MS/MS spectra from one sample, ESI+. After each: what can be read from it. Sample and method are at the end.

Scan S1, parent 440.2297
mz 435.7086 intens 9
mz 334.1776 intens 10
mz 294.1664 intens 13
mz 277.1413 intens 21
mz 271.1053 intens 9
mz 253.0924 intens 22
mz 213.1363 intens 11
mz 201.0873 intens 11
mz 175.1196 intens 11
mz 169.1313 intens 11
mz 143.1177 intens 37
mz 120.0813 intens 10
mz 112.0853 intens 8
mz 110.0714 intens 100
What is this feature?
By mass alone: 143.1177 C7H15N2O+, 120.0813 C8H10N+, 110.0714 C5H8N3+. Formula: undetermined. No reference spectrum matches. Observed at 3.1 min.

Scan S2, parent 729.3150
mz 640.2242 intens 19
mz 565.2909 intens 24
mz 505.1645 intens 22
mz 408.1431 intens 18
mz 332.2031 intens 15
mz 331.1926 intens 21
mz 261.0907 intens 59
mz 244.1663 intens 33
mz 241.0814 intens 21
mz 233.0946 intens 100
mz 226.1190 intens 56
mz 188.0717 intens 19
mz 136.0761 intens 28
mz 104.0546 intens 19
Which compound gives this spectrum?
By mass alone: 136.0761 C8H10NO+. Formula: undetermined. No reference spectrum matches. Observed at 3.1 min.

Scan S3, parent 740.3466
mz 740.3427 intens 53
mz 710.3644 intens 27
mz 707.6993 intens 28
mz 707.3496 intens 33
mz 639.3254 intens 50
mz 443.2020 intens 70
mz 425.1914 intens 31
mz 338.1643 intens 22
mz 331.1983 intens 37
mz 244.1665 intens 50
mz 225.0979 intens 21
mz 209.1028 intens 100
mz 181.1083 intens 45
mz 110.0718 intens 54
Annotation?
By mass alone: 110.0718 C5H8N3+. Formula: undetermined. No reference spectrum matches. Observed at 3.3 min.

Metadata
Source: Mus musculus
Mass spectrometer: impact
Sample metadata: health: colorectal cancer; method: C18 RP-UHPLC, Bruker Maxis Impact, positive ESI; extract: methanol-water (1:1); material: caecum tissue
Title: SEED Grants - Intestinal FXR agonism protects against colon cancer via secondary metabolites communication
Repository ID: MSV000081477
